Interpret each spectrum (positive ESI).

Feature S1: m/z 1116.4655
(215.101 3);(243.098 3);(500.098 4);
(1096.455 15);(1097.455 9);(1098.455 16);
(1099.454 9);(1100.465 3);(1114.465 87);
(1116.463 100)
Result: Precursor loses H2O to 1098.455, HF to 1096.455. tR 2.4 min.

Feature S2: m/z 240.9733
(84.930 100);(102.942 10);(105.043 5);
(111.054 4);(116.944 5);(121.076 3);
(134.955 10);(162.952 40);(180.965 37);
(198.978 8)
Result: Likely inorganic or metal-containing ion. tR 2.6 min.

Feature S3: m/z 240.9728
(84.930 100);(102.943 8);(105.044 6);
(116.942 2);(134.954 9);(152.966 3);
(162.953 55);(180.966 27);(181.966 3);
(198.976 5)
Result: Likely inorganic or metal-containing ion. tR 2.6 min.

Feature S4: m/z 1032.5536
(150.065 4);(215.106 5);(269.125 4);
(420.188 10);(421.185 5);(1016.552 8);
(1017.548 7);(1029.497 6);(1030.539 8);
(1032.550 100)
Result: No confident match or formula. tR 2.6 min.

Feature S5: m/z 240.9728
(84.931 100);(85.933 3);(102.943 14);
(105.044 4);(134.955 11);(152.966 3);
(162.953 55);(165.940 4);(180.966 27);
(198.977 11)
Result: Likely inorganic or metal-containing ion. tR 2.7 min.

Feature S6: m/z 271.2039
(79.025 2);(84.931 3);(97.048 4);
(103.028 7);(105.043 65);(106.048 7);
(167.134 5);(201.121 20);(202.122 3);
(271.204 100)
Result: Tentative formulas, best first: C14H27N2O3+ 0.20. tR 2.7 min.

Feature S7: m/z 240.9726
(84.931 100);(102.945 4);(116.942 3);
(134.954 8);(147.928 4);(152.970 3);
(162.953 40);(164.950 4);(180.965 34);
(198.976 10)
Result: Likely inorganic or metal-containing ion. tR 2.7 min.

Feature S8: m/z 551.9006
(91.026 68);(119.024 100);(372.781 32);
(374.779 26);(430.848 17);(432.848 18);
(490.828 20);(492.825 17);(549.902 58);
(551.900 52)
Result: Likely inorganic or metal-containing ion. tR 2.9 min.

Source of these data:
Species: Cyanobacteria
Instrument: maXis
Sample: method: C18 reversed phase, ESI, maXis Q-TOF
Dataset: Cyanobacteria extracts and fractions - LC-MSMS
